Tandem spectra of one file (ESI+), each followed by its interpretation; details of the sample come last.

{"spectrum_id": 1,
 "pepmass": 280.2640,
 "data": [[79.056,995,"C6H7+"],[81.073,1578],[85.068,1133],[86.060,1453],[95.087,3135,"C7H11+"],[97.101,2815,"C7H13+"],[109.103,2598,"C8H13+"],[114.093,1224,"C6H12NO+"],[119.086,1270,"C9H11+"],[123.120,1567],[133.102,1991,"C10H13+"],[135.119,1316],[137.100,1282],[142.122,1465],[163.149,1888,"C12H19+"],[179.180,1487,"C13H23+"],[181.159,1499,"C12H21O+"],[198.187,1648,"C12H24NO+"],[245.230,4199],[263.239,7310,"C18H31O+"],[264.239,1407],[280.264,10000,"C18H34NO+ precursor"]]}
-> A weak lead: FA 18:2 amide, C18H33NO, [M+H]+. RT 9.7 min.

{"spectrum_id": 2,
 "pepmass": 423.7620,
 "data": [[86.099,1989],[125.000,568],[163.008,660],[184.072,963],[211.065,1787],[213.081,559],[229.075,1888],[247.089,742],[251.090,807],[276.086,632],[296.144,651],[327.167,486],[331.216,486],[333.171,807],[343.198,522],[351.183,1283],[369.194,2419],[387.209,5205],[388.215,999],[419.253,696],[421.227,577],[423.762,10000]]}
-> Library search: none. No formula scored well. RT 9.7 min.

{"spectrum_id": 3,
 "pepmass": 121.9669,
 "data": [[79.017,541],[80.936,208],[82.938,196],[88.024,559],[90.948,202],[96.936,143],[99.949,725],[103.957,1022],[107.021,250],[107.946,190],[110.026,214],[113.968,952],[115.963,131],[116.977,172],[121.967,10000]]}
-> Reads as inorganic or metal-containing ion. RT 9.8 min.

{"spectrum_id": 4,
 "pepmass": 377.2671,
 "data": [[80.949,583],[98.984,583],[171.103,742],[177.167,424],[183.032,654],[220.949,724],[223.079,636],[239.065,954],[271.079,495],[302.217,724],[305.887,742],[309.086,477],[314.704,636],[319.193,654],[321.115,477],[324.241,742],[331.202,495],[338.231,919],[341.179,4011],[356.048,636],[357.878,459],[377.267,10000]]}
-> The ion is C21H38NaO4+. Another ion of the same compound would help confirm this. RT 9.8 min.

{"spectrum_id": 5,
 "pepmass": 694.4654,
 "data": [[86.100,239],[89.061,225],[124.999,338],[127.038,162],[133.086,299],[151.119,134],[184.074,10000,"C5H15NO4P+"],[185.079,489],[309.281,933,"C20H37O2+"],[347.248,129],[381.200,134],[421.066,145],[437.235,236],[441.093,126],[478.339,269],[480.239,140],[481.265,170],[688.942,211],[690.457,132],[691.280,181],[692.459,664],[694.466,5630,"C35H69NO10P+ precursor"]]}
-> Probably PC 27:1;O2, C35H68NO10P, as [M+H]+. RT 9.9 min.

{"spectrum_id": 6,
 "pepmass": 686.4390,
 "data": [[104.108,226],[125.002,471],[184.074,10000,"C5H15NO4P+"],[185.077,381],[193.083,159],[209.942,202],[225.126,163],[262.039,206],[287.056,152],[297.125,159],[309.280,260],[340.184,159],[355.302,319],[435.167,159],[436.295,163],[448.751,152],[479.329,163],[503.378,179],[506.357,198],[610.311,218],[614.343,202],[686.438,4165,"C36H65NO9P+ precursor"]]}
-> C36H65NO9P+; most likely C36H64NO9P as [M+H]+. No structure assigned. RT 9.9 min.

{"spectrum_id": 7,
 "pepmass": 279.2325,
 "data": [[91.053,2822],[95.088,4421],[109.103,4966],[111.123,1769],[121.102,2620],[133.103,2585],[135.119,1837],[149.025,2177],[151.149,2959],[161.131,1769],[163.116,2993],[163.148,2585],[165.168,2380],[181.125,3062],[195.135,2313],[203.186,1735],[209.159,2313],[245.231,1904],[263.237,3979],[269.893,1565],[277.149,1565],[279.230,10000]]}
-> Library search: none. No formula scored well. RT 10.0 min.

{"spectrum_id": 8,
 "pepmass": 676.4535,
 "data": [[87.096,312],[95.047,152],[97.064,215],[104.112,167],[125.001,1152,"C2H6O4P+"],[140.121,163],[184.074,10000,"C5H15NO4P+"],[186.075,145],[206.114,149],[251.127,160],[265.141,152],[266.165,197],[309.281,427,"C20H37O2+"],[314.093,234],[350.112,137],[375.205,171],[456.493,167],[478.331,186],[623.408,178],[633.374,156],[674.903,364],[676.454,2460,"C35H67NO9P+ precursor"]]}
-> C35H67NO9P+; most likely C35H66NO9P as [M+H]+. No structure assigned. Class: Glycerophospholipids. RT 10.0 min.

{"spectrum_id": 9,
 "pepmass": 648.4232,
 "data": [[86.093,243],[123.042,249],[125.001,1711,"C2H6O4P+"],[163.074,284],[166.064,236],[184.073,10000,"C5H15NO4P+"],[185.081,388],[193.105,270],[197.130,333],[220.060,270],[243.145,333],[349.886,270],[405.744,305],[412.271,270],[452.795,333],[485.200,312],[512.844,277],[513.667,243],[583.994,270],[645.055,291],[646.327,312],[648.422,2834,"C33H63NO9P+ precursor"]]}
-> Ion formula probably C33H63NO9P+. Class: Glycerophospholipids. RT 10.0 min.

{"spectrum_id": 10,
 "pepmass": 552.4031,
 "data": [[85.099,516],[104.110,2507],[105.111,479],[113.949,553],[125.001,663,"C2H6O4P+"],[133.087,934],[181.088,479,"C10H13O3+"],[184.074,9731,"C5H15NO4P+"],[188.923,504],[239.116,516],[258.114,1204],[274.059,700],[349.158,491],[360.746,897],[411.290,479,"C20H44O6P+"],[425.272,627],[499.710,516],[504.342,627],[526.994,995],[534.391,676],[536.992,540],[552.403,10000,"C28H59NO7P+ precursor"]]}
-> A weak lead: LPC 20:0, C28H58NO7P, [M+H]+. RT 10.0 min.

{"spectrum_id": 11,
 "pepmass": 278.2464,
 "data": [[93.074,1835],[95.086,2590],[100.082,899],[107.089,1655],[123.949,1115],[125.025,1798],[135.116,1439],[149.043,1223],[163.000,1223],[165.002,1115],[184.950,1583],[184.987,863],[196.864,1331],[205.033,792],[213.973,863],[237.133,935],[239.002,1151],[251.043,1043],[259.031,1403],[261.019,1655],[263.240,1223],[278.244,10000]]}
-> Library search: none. No formula scored well. RT 10.0 min.

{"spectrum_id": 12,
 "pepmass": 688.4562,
 "data": [[86.099,1076],[89.059,668],[103.077,853],[107.086,687,"C8H11+"],[121.097,668],[133.080,798],[133.102,668,"C10H13+"],[175.085,668],[184.074,10000,"C5H15NO4P+"],[185.079,1354],[207.132,668],[211.141,909],[273.850,835],[282.294,723],[283.317,946],[356.110,668],[391.254,705],[472.089,853],[529.220,687],[574.610,760],[599.807,668],[688.450,4749]]}
-> Probably PS 30:1, C36H68NO10P, as [M+H-H2O]+. RT 10.1 min.

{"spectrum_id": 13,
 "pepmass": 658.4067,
 "data": [[86.097,565,"C5H12N+"],[104.110,226],[125.000,830,"C2H6O4P+"],[163.017,390],[166.061,294],[172.010,254],[184.074,10000,"C5H15NO4P+"],[261.080,265],[264.172,327],[392.823,226],[398.742,265],[405.142,220],[414.738,299],[490.703,231],[494.751,243],[502.734,248],[506.784,243],[514.741,271],[530.212,277],[655.402,299],[656.414,294],[658.403,4014]]}
-> Ion formula probably C34H61NO9P+. A better scan would help confirm this. RT 10.1 min.

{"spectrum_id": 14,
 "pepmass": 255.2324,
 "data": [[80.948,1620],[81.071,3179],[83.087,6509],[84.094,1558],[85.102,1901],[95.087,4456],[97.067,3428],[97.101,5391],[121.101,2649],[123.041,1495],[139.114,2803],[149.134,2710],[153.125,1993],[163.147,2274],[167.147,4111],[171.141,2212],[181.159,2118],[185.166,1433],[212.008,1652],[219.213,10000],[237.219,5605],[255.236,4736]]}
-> The ion is C16H31O2+. RT 10.1 min.

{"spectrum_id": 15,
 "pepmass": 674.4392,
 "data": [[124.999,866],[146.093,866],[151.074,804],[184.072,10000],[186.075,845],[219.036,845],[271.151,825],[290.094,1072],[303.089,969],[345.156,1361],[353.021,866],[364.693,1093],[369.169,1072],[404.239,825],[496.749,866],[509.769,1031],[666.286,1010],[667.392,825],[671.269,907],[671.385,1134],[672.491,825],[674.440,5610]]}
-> Ion formula probably C35H65NO9P+. A better scan would help confirm this. RT 10.2 min.

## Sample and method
Organism or sample type: Mus musculus
Instrument: maXis 4G
Preparation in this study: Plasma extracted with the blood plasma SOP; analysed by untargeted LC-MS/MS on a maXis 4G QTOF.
Group: germ-free mouse
Dataset: Nobel twin study blood plasma
Tags: blood, serum, twins, NAFLD, Cirrhosis
